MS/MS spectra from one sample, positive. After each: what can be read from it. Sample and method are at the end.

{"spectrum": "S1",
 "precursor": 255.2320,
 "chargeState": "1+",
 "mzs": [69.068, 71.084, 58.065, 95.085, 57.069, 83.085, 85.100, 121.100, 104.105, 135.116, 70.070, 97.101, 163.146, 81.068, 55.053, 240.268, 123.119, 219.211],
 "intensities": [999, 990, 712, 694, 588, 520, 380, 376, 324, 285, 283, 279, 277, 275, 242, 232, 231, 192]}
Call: Ion formula C16H31O2+; adduct and structure open. May be an in-source fragment. Observed at 14.8 min.

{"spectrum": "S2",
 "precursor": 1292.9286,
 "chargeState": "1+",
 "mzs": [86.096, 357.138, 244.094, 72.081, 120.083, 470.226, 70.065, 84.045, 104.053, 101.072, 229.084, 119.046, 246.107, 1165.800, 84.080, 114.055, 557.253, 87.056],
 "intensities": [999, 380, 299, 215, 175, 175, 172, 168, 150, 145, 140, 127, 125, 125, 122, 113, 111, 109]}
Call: By mass alone: 114.055 C5H8NO2+, 86.096 C5H12N+, 84.080 C5H10N+, 84.045 C4H6NO+, 72.081 C4H10N+, 70.065 C4H8N+. Commonly read as 86.096 (leucine or isoleucine immonium), 84.045 (glutamate or glutamine fragment), 70.065 (proline immonium), though other structures fit. Observed at 12.6 min.

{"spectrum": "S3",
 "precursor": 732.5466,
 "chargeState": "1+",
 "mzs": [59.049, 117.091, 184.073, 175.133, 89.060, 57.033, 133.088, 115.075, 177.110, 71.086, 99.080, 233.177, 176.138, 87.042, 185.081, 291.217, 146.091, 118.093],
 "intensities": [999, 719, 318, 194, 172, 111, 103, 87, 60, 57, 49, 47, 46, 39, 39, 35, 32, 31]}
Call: By mass alone: 115.075 C6H11O2+, 89.060 C4H9O2+, 71.086 C5H11+, 59.049 C3H7O+, 57.033 C3H5O+. Commonly read as 89.060 (polyethylene glycol unit), though other structures fit. Observed at 14.8 min.

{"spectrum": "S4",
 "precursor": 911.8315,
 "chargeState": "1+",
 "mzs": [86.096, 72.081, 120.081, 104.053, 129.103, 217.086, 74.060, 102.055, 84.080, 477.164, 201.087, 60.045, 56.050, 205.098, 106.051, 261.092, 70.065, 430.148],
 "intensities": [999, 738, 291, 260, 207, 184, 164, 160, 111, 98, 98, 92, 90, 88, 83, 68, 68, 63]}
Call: By mass alone: 120.081 C8H10N+, 102.055 C4H8NO2+, 86.096 C5H12N+, 84.080 C5H10N+, 74.060 C3H8NO+, 72.081 C4H10N+, 70.065 C4H8N+, 60.045 C2H6NO+, 56.050 C3H6N+. Commonly read as 120.081 (phenylalanine immonium), 86.096 (leucine or isoleucine immonium), though other structures fit. Observed at 11.5 min.

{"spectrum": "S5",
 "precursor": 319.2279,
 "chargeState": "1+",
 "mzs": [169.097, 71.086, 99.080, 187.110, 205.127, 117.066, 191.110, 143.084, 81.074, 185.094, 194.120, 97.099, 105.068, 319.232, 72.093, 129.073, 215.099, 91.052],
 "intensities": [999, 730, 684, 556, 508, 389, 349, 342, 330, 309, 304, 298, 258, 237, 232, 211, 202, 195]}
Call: Tentative composition C20H31O3+. Much of the strong signal is not assigned to this ion. Observed at 13.8 min.

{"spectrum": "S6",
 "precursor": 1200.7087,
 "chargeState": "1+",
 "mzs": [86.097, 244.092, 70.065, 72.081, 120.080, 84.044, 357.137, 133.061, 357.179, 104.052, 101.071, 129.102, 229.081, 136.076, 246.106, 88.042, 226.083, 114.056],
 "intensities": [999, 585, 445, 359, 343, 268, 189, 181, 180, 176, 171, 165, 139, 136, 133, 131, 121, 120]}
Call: By mass alone: 129.102 C6H13N2O+, 120.080 C8H10N+, 101.071 C4H9N2O+, 86.097 C5H12N+, 84.044 C4H6NO+, 72.081 C4H10N+, 70.065 C4H8N+. Commonly read as 120.080 (phenylalanine immonium), 86.097 (leucine or isoleucine immonium), 84.044 (glutamate or glutamine fragment), though other structures fit. Observed at 12.5 min.

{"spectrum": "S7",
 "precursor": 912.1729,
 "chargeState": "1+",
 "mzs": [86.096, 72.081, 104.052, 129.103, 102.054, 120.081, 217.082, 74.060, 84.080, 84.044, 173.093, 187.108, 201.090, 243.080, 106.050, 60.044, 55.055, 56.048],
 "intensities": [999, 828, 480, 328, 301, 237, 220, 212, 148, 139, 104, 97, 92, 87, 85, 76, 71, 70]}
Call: By mass alone: 129.103 C6H13N2O+, 106.050 C3H8NO3+, 102.054 C4H8NO2+, 86.096 C5H12N+, 84.080 C5H10N+, 84.044 C4H6NO+, 74.060 C3H8NO+, 72.081 C4H10N+, 60.044 C2H6NO+, 55.055 C4H7+. Commonly read as 86.096 (leucine or isoleucine immonium), though other structures fit. Observed at 11.4 min.

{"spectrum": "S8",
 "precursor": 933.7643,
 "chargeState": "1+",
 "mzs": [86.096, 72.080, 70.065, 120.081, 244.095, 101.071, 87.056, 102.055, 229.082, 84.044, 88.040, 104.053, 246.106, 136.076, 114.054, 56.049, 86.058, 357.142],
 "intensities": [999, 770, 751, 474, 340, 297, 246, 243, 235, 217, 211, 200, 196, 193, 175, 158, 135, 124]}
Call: By mass alone: 136.076 C8H10NO+, 120.081 C8H10N+, 114.054 C5H8NO2+, 102.055 C4H8NO2+, 101.071 C4H9N2O+, 88.040 C3H6NO2+, 86.096 C5H12N+, 84.044 C4H6NO+, 72.080 C4H10N+, 70.065 C4H8N+, 56.049 C3H6N+. Commonly read as 136.076 (tyrosine immonium), 120.081 (phenylalanine immonium), 86.096 (leucine or isoleucine immonium), though other structures fit. Observed at 12.6 min.

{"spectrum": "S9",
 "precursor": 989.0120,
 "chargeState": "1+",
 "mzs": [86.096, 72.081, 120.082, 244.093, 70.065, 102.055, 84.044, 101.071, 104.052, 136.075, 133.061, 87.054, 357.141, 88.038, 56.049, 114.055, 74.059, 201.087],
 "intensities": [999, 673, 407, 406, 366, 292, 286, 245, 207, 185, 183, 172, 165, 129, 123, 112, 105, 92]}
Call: By mass alone: 114.055 C5H8NO2+, 102.055 C4H8NO2+, 101.071 C4H9N2O+, 86.096 C5H12N+, 84.044 C4H6NO+, 74.059 C3H8NO+, 72.081 C4H10N+, 70.065 C4H8N+, 56.049 C3H6N+. Commonly read as 86.096 (leucine or isoleucine immonium), 84.044 (glutamate or glutamine fragment), 70.065 (proline immonium), though other structures fit. Observed at 12.5 min.

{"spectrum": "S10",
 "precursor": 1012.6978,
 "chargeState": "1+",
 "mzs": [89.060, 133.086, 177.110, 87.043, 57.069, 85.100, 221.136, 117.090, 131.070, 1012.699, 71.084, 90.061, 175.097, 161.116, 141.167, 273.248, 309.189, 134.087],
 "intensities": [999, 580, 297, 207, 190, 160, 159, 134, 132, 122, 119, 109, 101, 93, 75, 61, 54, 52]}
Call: C48H102NO20+; most likely C48H98O20 as [M+NH4]+. No structure assigned. Estimated probability 0.75. Observed at 15.0 min.
Peaks:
1012.699 precursor
309.189 C14H29O7+
133.086 C6H13O3+
131.070 C6H11O3+
117.090 C6H13O2+
89.060 C4H9O2+
87.043 C4H7O2+
85.100 C6H13+
57.069 C4H9+
Ranked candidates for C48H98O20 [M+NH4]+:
CCCCCCCCCCOCCOCCOCCOCCOCCOCCOCCOCCOCCOCCOCCOCCOCCOCCOCCOCCOCCOCCOCCO, p=46%
none of these, p=54%

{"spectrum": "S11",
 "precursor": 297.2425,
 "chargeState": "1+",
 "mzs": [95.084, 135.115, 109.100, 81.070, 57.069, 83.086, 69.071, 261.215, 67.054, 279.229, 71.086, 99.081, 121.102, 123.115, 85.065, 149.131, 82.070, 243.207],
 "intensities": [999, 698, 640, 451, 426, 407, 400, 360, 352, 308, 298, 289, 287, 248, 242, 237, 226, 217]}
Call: Ion formula C18H33O3+; adduct and structure open. Observed at 14.4 min.

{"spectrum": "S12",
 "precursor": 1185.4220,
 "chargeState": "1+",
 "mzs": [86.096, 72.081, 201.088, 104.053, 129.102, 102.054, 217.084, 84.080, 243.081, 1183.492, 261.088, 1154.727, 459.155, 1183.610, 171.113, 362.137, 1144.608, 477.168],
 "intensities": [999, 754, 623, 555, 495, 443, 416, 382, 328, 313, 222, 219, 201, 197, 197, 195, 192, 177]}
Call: By mass alone: 171.113 C8H15N2O2+, 129.102 C6H13N2O+, 102.054 C4H8NO2+, 86.096 C5H12N+, 84.080 C5H10N+, 72.081 C4H10N+. Commonly read as 86.096 (leucine or isoleucine immonium), 84.080 (lysine or pipecolate immonium), though other structures fit. Observed at 11.4 min.

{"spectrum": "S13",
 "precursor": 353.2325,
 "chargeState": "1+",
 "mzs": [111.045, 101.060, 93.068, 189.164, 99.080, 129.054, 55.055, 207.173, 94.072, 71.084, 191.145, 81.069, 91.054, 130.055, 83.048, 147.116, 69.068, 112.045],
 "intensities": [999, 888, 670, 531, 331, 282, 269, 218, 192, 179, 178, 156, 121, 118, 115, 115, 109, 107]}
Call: Ion formula C20H33O5+; adduct and structure open. Estimated probability 0.99. Observed at 12.7 min.
Peaks:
207.173 C14H23O+
189.164 C14H21+
147.116 C11H15+
129.054 C6H9O3+
111.045 C6H7O2+
101.060 C5H9O2+
99.080 C6H11O+
91.054 C7H7+
83.048 C5H7O+
81.069 C6H9+
55.055 C4H7+
Ranked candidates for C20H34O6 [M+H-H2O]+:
6,15-diketo-13,14-dihydroprostaglandinf1alpha, CCCCCC(=O)CCC1C(O)CC(O)C1CC(=O)CCCCC(=O)O, p=22%
none of these, p=78%

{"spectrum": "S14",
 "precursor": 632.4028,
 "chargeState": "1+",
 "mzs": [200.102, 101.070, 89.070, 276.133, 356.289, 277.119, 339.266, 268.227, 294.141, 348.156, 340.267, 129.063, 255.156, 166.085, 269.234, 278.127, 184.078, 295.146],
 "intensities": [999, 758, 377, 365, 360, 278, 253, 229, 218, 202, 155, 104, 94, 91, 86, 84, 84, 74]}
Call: [M+H]+ of C33H53N5O7; a weak lead is CCCCCCCCCCCCCC(=O)NCC(=O)NC(C)C(=O)NC(CCC(N)=O)C(=O)NC(Cc1ccccc1)C(=O)O or something close to it. Estimated probability 0.70. Observed at 14.7 min.
Peaks:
356.289 C19H38N3O3+
348.156 C17H22N3O5+
339.266 C22H33N3+•
294.141 C9H20N5O6+
277.119 C14H17N2O4+
276.133 C14H18N3O3+
269.234 C14H29N4O+
268.227 C16H30NO2+
255.156 C9H23N2O6+
200.102 C8H14N3O3+
166.085 C9H12NO2+
101.070 C4H9N2O+
89.070 C3H9N2O+
Ranked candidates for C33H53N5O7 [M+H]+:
CCCCCCCCCCCCCC(=O)NCC(=O)NC(C)C(=O)NC(CCC(N)=O)C(=O)NC(Cc1ccccc1)C(=O)O, p=70%
none of these, p=30%

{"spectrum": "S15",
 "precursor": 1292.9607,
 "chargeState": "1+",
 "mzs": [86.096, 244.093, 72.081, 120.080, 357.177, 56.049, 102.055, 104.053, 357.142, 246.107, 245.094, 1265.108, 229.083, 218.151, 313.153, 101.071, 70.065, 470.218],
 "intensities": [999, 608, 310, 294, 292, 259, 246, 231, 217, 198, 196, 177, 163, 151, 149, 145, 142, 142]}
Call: By mass alone: 120.080 C8H10N+, 102.055 C4H8NO2+, 101.071 C4H9N2O+, 86.096 C5H12N+, 72.081 C4H10N+, 70.065 C4H8N+, 56.049 C3H6N+. Commonly read as 120.080 (phenylalanine immonium), 86.096 (leucine or isoleucine immonium), though other structures fit. Observed at 12.5 min.

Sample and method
Sample origin: Homo sapiens
Acquired on: 6545 Q-TOF LC/MS
Strain: A549
Material: lung cancer cell lysate
Project: Metabolomics Workbench ST001610 - GNPS Control (DMSO 0.1%; v/v) and 10 uM DRB18 treated A549 lung cancer cells in vitro for 48 hours
